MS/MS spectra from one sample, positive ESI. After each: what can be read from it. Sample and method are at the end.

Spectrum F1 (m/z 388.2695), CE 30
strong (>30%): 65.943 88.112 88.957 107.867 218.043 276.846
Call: Ion formula probably C20H38NO6+. This ion alone may not settle the call. Much of the strong signal is not assigned to this ion. The spectrum may be mixed. Retention 13.4 min.

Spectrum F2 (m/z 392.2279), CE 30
strong (>30%): 149.023 [C8H5O3+] 150.026
medium (5-30%): 71.085 [C5H11+] 95.092 97.065 [C6H9O+] 167.034 [C8H7O4+]
Call: Ion formula probably C18H34NO8+. This ion alone may not settle the call. The spectrum may be mixed. Retention 13.4 min.

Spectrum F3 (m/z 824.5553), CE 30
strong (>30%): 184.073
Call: Tentatively the lipid PC 36:2 (C44H84NO8P, [M+K]+). This ion alone may not settle the call. The spectrum may be mixed. Retention 13.4 min.

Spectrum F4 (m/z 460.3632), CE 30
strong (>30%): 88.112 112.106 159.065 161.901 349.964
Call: Ion formula probably C25H50NO6+. Much of the strong signal is not assigned to this ion. The spectrum may be mixed. Retention 13.3 min.

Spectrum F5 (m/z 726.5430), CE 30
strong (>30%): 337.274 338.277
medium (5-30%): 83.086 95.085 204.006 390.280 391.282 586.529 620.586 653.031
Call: Ion formula probably C41H77NO7P+. Retention 13.3 min.

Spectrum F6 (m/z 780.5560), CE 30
strong (>30%): 184.073 [C5H15NO4P+] 355.320 [C22H43O3+] 639.537
medium (5-30%): 109.102 [C8H13+] 318.156 341.775
Call: Ion formula C44H79NO8P+; adduct and structure open. Likely class: Glycerophospholipids. Retention 13.3 min.

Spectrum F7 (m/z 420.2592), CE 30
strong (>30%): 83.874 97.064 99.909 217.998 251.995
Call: Ion formula probably C20H38NO8+. This ion alone may not settle the call. Much of the strong signal is not assigned to this ion. Retention 13.4 min.

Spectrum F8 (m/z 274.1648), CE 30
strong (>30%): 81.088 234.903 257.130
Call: Ion formula C13H24NO5+; adduct and structure open. This scan alone may not settle the call. Much of the strong signal is not assigned to this ion. Retention 13.4 min.

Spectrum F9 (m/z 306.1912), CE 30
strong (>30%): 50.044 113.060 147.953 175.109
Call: Ion formula probably C14H28NO6+. This ion alone may not settle the call. Much of the strong signal is not assigned to this ion. Retention 13.3 min.

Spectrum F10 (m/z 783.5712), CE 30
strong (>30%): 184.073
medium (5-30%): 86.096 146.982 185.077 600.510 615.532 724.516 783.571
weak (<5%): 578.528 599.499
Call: Ion formula probably C42H82NNaO8P+. The selected precursor is its M+1 isotope peak. The spectrum may be mixed. Retention 13.4 min.

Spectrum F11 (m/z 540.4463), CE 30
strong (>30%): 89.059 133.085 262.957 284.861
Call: [M+NH4]+ of C28H58O8; a weak lead is CCCCCCCCCCCCCCOCCOCCOCCOCCOCCOCCOCCO or something close to it. Retention 13.4 min.
Structure candidates for C28H58O8 [M+NH4]+, most likely first: CCCCCCCCCCCCCCOCCOCCOCCOCCOCCOCCOCCO: 0.37 | something else: 0.63

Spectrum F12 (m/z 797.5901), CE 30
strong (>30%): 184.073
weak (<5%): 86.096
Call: Ion formula probably C45H83NO8P+. Retention 13.4 min.

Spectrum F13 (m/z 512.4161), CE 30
strong (>30%): 89.060 [C4H9O2+] 133.086 [C6H13O3+] 327.198
medium (5-30%): 86.973
Call: [M+NH4]+ of C26H54O8; a weak lead is Dodecylheptaglycol, CCCCCCCCCCCCOCCOCCOCCOCCOCCOCCOCCO or something close to it. The spectrum may be mixed. Retention 13.4 min.
Structure candidates for C26H54O8 [M+NH4]+, most likely first: Dodecylheptaglycol, CCCCCCCCCCCCOCCOCCOCCOCCOCCOCCOCCO: 0.37 | CCCCCCOCCOCCOCCOCCOCCOCCOCCOCCCCCC: 0.06 | CCCCCCCOCCOCCOCCOCCOCCOCCOCCOCCCCC: 0.04 | something else: 0.53

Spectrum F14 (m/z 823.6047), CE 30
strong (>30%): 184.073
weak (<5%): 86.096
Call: Ion formula probably C47H85NO8P+. Retention 13.3 min.

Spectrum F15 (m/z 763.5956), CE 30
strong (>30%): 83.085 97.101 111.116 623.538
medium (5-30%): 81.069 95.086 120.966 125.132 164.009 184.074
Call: By mass alone: 125.132 C9H17+, 111.116 C8H15+, 97.101 C7H13+, 95.086 C7H11+, 83.085 C6H11+, 81.069 C6H9+. Retention 13.4 min.

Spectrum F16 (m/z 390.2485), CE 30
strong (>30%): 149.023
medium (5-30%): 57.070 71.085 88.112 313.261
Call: By mass alone: 88.112 C5H14N+, 71.085 C5H11+, 57.070 C4H9+. Retention 13.4 min.

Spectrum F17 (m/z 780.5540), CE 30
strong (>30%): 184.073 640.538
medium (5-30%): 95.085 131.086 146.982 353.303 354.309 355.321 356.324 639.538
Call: Ion formula C44H79NO8P+; adduct and structure open. Retention 13.4 min.

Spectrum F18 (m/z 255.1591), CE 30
strong (>30%): 82.908 111.044 [C6H7O2+] 111.081 [C7H11O+] 184.228
Call: Ion formula probably C14H23O4+. This scan alone may not settle the call. The spectrum may be mixed. Retention 13.4 min.

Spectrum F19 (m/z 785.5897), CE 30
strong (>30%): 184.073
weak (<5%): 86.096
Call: Ion formula probably C44H83NO8P+. The selected precursor is its M+1 isotope peak. Retention 13.4 min.

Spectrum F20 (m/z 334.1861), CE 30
strong (>30%): 91.930 97.065 [C6H9O+] 101.060 [C5H9O2+] 152.916
Call: Ion formula C15H28NO7+; adduct and structure open. This scan alone may not settle the call. Retention 13.4 min.

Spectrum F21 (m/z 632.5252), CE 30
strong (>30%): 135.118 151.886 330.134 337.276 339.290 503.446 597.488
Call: Ion formula probably C39H70NO5+. Retention 13.4 min.

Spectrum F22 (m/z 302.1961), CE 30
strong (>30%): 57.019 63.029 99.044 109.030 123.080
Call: Ion formula probably C15H28NO5+. Much of the strong signal is not assigned to this ion. Retention 13.4 min.

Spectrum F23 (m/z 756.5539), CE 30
strong (>30%): 184.073 [C5H15NO4P+] 617.544
medium (5-30%): 81.070 [C6H9+] 95.086 [C7H11+] 109.101 [C8H13+] 146.982 170.057 [C4H13NO4P+] 214.825 589.519 [C38H69O4+] 616.549
Call: Likely the lipid PC 34:3 (C42H78NO8P, [M+H]+). Retention 13.4 min.

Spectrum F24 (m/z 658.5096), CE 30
strong (>30%): 89.060 [C4H9O2+] 124.917 133.086 [C6H13O3+] 177.111 [C8H17O4+] 210.028 286.718 589.419
Call: Likely formula C33H68O11 ([M+NH4]+, ion C33H72NO11+). Retention 13.4 min.
Structure candidates for C33H68O11 [M+NH4]+, most likely first: C13-Alcohol-10-ethoxylate, CCCCCCCCCCCCCOCCOCCOCCOCCOCCOCCOCCOCCOCCOCCO: 0.20 | something else: 0.80

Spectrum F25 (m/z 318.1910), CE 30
strong (>30%): 97.065 [C6H9O+] 99.044 [C5H7O2+] 101.060 [C5H9O2+]
Call: Ion formula probably C15H28NO6+. Retention 13.4 min.

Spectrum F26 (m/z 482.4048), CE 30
strong (>30%): 89.059 133.086 260.308 283.175 [C12H27O7+]
medium (5-30%): 56.085 283.894
Call: Likely formula C25H52O7 ([M+NH4]+, ion C25H56NO7+). Likely class: Organooxygen compounds. This scan alone may not settle the call. Retention 13.4 min.
Structure candidates for C25H52O7 [M+NH4]+, most likely first: CCCCCCCCCCCCCOCCOCCOCCOCCOCCOCCO: 0.25 | CCCCCCCCCCCC(C)OCCOCCOCCOCCOCCOCCO (in silico): 0.05 | something else: 0.70

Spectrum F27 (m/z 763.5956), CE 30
strong (>30%): 184.073 [C5H15NO4P+]
medium (5-30%): 83.086 [C6H11+] 97.101 [C7H13+] 111.117 [C8H15+] 164.007 185.077 186.077 356.967 601.519 623.534
Call: Ion formula probably C41H84N2O8P+. Retention 13.4 min.

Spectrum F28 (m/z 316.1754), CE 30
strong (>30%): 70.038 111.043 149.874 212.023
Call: Ion formula probably C15H26NO6+. This ion alone may not settle the call. Much of the strong signal is not assigned to this ion. The spectrum may be mixed. Retention 13.4 min.

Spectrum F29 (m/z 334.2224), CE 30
strong (>30%): 60.036 97.065 [C6H9O+] 101.060 [C5H9O2+] 109.064 [C7H9O+] 216.055
Call: Ion formula probably C16H32NO6+. The spectrum may be mixed. Retention 13.3 min.
Structure candidates for C16H28O6 [M+NH4]+, most likely first: CCCCOC1C(C2COC(C)(C)O2)OC2OC(C)(C)OC21: 0.15 | something else: 0.85

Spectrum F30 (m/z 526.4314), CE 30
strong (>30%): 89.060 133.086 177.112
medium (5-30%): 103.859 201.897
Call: Ion formula probably C27H60NO8+. Retention 13.4 min.
Structure candidates for C27H56O8 [M+NH4]+, most likely first: CCCCCCCCCCCCCOCCOCCOCCOCCOCCOCCOCCO: 0.15 | something else: 0.85

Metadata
Species: Caenorhabditis elegans
Acquired on: Thermo Orbitrap ID-X Tribrid
Medium: NGM plates with OP50, 51 mM NaCl
Genotype: wild type
Material: whole worms (day 1 adults)
Time: day 1 adult
Method: positive mode lipidomics, C18
Sample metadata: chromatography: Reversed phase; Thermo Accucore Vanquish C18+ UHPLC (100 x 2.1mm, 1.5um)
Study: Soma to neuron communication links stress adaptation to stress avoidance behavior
